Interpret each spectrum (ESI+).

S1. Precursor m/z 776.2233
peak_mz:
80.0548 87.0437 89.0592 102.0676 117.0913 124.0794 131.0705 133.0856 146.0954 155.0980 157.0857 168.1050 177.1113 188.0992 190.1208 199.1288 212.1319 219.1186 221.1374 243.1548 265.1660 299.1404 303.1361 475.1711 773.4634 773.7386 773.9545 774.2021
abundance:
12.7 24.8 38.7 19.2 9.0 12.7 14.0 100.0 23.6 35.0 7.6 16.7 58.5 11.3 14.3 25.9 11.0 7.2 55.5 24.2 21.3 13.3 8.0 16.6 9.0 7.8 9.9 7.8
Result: Best ion formula, uncertain: C32H42NO21+. A better scan would help confirm this. It comes off at 4.2 min.
Assigned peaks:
87.0437 C4H7O2+
89.0592 C4H9O2+
117.0913 C6H13O2+
131.0705 C6H11O3+
133.0856 C6H13O3+
157.0857 C8H13O3+
177.1113 C8H17O4+
219.1186 C17H15+
221.1374 C10H21O5+
265.1660 C12H25O6+
303.1361 C21H19O2+

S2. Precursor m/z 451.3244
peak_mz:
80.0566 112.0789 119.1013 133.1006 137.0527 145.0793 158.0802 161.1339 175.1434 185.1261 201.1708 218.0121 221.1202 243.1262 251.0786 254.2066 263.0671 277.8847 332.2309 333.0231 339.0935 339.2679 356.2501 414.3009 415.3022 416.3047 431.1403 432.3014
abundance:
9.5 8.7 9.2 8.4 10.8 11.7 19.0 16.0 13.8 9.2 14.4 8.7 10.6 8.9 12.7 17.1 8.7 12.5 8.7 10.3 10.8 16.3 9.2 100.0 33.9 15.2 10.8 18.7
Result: Low-mass fragments fit 161.1339 C12H17+. No formula scored well. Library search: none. It comes off at 4.2 min.

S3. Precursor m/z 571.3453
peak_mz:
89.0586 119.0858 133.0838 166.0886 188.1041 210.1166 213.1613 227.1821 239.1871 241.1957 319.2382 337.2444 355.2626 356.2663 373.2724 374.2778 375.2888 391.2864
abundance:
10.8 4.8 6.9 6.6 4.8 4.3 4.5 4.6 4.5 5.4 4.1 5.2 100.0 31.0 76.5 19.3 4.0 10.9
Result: The ion is C30H51O10+. Some main peaks are unassigned, so the spectrum may be mixed. It comes off at 4.1 min.

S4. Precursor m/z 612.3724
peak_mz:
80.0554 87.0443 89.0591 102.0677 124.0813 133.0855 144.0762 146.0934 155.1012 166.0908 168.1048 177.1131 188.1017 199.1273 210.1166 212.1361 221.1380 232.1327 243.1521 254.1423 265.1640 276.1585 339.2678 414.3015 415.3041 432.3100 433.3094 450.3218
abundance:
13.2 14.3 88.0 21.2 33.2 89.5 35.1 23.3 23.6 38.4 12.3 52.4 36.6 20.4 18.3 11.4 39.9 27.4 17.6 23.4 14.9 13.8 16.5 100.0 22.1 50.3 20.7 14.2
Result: Ion C32H54NO10+, likely [M+H]+ of C32H53NO10; structure open. Likely class: Steroids and steroid derivatives. A better scan would help confirm this. It comes off at 4.2 min.
Structure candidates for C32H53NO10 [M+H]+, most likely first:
9% CC(CCC(=O)NCC(=O)O)C1CCC2C3C(O)CC4CC(OC5OC(CO)C(O)C(O)C5O)CCC4(C)C3CCC12C (in silico)
5% CC(CCC(=O)NCC(=O)O)C1CCC2C3CCC4CC(OC5OC(CO)C(O)C(O)C5O)CCC4(C)C3CC(O)C12C
86% none of these
Assigned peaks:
87.0443 C4H7O2+
89.0591 C4H9O2+
133.0855 C6H13O3+
177.1131 C8H17O4+
221.1380 C10H21O5+
232.1327 C14H18NO2+
265.1640 C12H25O6+
276.1585 C16H22NO3+
339.2678 C24H35O+
414.3015 C26H40NO3+
432.3100 C26H42NO4+
433.3094 C30H41O2+
450.3218 C26H44NO5+

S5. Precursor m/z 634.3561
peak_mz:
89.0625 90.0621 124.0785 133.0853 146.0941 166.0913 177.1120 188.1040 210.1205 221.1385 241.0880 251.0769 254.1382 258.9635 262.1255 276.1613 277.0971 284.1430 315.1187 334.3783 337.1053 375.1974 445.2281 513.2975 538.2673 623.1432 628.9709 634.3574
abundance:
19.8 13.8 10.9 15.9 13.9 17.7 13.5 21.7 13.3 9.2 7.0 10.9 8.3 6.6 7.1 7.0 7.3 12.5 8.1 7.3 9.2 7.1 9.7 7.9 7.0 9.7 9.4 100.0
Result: Ion C32H53NNaO10+, likely [M+Na]+ of C32H53NO10; structure open. Likely class: Steroids and steroid derivatives. Another ion of the same compound would help confirm this. It comes off at 4.2 min.
Assigned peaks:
133.0853 C6H13O3+
146.0941 C8H13NNa+
177.1120 C8H17O4+
188.1040 C10H15NNaO+
221.1385 C10H21O5+
251.0769 C9H15O8+
262.1255 C9H21NNaO6+
276.1613 C16H22NO3+
375.1974 C16H32NaO8+
634.3574 C32H53NNaO10+ precursor

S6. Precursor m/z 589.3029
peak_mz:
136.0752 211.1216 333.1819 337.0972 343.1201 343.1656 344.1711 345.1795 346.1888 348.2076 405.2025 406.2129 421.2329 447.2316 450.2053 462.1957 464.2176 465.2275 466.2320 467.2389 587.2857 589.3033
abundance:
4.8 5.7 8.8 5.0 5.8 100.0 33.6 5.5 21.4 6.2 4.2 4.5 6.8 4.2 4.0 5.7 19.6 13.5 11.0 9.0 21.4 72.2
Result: Tentatively C=CC1=C(C)C(CC2=NC(=Cc3[nH]c(CC4NC(=O)C(C)=C4CC)c(C)c3CCC(=O)O)C(CCC(=O)O)=C2C)NC1=O (C33H40N4O6, [M+H]+). Likely class: Tetrapyrroles and derivatives. It comes off at 4.1 min.
Structure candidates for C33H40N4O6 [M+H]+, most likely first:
54% C=CC1=C(C)C(CC2=NC(=Cc3[nH]c(CC4NC(=O)C(C)=C4CC)c(C)c3CCC(=O)O)C(CCC(=O)O)=C2C)NC1=O
46% none of these
Assigned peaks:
136.0752 C8H10NO+
211.1216 C14H15N2+
333.1819 C18H25N2O4+
343.1656 C19H23N2O4+
348.2076 C22H26N3O+
405.2025 C21H29N2O6+
406.2129 C24H28N3O3+
421.2329 C22H33N2O6+
464.2176 C26H30N3O5+
465.2275 C28H33O6+
466.2320 C26H32N3O5+
589.3033 C33H41N4O6+ precursor

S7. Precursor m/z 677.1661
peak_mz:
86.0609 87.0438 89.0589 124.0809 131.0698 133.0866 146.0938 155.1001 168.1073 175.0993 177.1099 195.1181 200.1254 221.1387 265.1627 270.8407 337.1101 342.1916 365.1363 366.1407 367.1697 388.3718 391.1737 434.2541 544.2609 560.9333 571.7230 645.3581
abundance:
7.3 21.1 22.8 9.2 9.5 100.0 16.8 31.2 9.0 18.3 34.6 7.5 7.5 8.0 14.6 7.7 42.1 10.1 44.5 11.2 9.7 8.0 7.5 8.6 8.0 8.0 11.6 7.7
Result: Low-mass fragments fit 133.0866 C6H13O3+, 89.0589 C4H9O2+, 87.0438 C4H7O2+, 86.0609 C4H8NO+. Possible markers: 133.0866 (polyethylene glycol unit), 89.0589 (polyethylene glycol unit). No formula scored well. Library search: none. It comes off at 4.1 min.

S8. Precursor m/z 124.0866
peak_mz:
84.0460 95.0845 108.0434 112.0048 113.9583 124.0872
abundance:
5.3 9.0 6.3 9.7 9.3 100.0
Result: Best ion formula, uncertain: C6H10N3+. A better scan would help confirm this. It comes off at 4.0 min.

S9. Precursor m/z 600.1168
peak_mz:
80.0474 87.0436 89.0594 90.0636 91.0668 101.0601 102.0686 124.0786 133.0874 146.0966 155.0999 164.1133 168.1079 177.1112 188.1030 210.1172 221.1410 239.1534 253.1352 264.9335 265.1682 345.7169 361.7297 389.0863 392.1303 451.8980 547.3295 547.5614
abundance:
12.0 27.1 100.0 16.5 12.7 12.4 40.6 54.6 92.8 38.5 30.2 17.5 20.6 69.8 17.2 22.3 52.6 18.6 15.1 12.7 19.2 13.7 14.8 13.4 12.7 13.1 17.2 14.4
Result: Low-mass fragments fit 146.0966 C10H12N+, 89.0594 C4H9O2+, 87.0436 C4H7O2+. Possible markers: 89.0594 (polyethylene glycol unit). No formula scored well. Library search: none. It comes off at 4.0 min.

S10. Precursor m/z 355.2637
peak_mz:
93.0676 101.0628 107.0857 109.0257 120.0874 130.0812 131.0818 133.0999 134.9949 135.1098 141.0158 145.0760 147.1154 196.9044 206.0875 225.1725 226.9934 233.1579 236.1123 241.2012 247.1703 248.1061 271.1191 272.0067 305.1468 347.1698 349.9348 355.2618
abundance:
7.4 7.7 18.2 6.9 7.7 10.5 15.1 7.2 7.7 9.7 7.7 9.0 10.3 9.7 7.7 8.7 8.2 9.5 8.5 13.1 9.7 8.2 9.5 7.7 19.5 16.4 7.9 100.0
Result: The ion is C24H35O2+. A better scan would help confirm this. It comes off at 4.2 min.

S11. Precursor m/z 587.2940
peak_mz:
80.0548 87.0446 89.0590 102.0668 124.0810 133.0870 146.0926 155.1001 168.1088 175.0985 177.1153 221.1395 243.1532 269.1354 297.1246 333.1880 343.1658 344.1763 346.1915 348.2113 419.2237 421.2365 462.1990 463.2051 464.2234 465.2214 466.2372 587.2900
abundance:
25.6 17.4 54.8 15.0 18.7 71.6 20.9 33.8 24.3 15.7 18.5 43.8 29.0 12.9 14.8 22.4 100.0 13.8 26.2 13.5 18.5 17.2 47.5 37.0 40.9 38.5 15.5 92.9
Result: Low-mass fragments fit 89.0590 C4H9O2+, 87.0446 C4H7O2+. Possible markers: 89.0590 (polyethylene glycol unit). No formula scored well. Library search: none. It comes off at 4.2 min.

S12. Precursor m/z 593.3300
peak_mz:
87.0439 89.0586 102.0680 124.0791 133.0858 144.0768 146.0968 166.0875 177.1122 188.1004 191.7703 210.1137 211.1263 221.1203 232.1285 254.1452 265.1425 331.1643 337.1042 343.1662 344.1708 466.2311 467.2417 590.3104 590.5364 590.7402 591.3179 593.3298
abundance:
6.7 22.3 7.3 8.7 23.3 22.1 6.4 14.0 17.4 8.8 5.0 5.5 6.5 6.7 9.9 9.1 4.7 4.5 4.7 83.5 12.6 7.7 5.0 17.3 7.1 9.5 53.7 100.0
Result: Best ion formula, uncertain: C33H45N4O6+. A better scan would help confirm this. It comes off at 4.2 min.
Assigned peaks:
87.0439 C4H7O2+
144.0768 C5H10N3O2+
146.0968 C10H12N+
166.0875 C9H12NO2+
210.1137 C11H16NO3+
232.1285 C9H18N3O4+
265.1425 C15H21O4+
331.1643 C18H23N2O4+
343.1662 C19H23N2O4+
466.2311 C26H32N3O5+
467.2417 C28H35O6+
593.3298 C33H45N4O6+ precursor

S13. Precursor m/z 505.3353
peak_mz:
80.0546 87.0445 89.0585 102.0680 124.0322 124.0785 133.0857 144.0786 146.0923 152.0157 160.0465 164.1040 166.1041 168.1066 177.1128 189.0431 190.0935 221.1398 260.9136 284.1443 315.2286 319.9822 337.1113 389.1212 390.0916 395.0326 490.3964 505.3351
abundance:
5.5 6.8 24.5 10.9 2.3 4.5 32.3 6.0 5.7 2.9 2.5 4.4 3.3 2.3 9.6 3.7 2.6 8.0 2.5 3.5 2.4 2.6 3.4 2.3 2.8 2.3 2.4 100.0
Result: Ion C29H46NO6+, likely [M+H]+ of C29H45NO6; structure open. The selected precursor is its M+1 isotope peak. It comes off at 4.2 min.

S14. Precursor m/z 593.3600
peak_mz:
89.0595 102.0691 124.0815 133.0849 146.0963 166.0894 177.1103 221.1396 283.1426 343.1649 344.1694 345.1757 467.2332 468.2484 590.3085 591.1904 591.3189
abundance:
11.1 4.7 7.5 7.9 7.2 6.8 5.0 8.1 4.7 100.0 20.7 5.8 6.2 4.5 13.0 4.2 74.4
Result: Low-mass fragments fit 146.0963 C10H12N+, 89.0595 C4H9O2+. No formula scored well. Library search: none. It comes off at 4.0 min.

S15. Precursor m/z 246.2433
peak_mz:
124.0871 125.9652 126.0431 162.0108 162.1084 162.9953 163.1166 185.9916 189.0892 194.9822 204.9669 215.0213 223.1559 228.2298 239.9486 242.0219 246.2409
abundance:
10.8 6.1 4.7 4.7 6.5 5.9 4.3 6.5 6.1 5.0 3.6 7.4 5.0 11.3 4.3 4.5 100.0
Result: Best ion formula, uncertain: C14H32NO2+. It comes off at 3.9 min.

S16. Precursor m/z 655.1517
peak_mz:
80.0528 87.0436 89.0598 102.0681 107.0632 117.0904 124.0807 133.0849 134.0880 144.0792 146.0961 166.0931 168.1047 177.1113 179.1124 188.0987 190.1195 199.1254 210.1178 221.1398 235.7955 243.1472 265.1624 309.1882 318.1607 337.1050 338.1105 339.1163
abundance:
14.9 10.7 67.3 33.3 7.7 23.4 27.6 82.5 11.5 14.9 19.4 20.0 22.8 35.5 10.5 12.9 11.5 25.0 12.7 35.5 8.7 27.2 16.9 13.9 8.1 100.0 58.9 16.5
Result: Low-mass fragments fit 146.0961 C10H12N+, 89.0598 C4H9O2+, 87.0436 C4H7O2+. Possible markers: 89.0598 (polyethylene glycol unit). No formula scored well. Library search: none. It comes off at 4.1 min.

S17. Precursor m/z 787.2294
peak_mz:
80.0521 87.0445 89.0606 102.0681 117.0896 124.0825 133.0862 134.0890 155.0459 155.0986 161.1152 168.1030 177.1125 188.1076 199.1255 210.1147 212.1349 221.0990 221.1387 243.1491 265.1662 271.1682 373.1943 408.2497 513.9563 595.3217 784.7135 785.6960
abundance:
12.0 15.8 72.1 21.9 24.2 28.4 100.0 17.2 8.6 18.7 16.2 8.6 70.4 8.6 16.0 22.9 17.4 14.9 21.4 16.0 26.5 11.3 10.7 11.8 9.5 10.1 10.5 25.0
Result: Low-mass fragments fit 89.0606 C4H9O2+, 87.0445 C4H7O2+. Possible markers: 89.0606 (polyethylene glycol unit). No formula scored well. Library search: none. It comes off at 4.2 min.

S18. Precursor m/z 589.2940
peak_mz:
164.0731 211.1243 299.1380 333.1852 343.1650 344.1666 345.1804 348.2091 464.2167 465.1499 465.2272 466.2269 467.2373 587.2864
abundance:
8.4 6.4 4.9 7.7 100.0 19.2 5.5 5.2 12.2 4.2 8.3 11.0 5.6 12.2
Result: Best ion formula, uncertain: C33H39N4O6+. The selected precursor is its M+2 isotope peak. It comes off at 4.1 min.

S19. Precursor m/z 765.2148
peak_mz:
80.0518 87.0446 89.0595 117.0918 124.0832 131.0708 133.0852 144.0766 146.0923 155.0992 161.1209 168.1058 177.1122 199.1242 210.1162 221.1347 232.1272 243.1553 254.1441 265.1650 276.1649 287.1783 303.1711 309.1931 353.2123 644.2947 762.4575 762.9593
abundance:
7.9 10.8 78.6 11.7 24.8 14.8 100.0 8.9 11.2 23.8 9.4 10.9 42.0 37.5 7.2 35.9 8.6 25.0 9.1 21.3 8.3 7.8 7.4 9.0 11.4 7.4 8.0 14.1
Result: Low-mass fragments fit 117.0918 C6H13O2+, 89.0595 C4H9O2+, 87.0446 C4H7O2+. Possible markers: 89.0595 (polyethylene glycol unit). No formula scored well. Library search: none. It comes off at 4.2 min.

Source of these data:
Species: Homo sapiens
Acquired on: impact
Method: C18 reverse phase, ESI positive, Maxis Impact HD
Extract: ethanol-water (9:1)
Clinical group: healthy
Time: day 6
Material: feces
Study: Malawi Legume Study
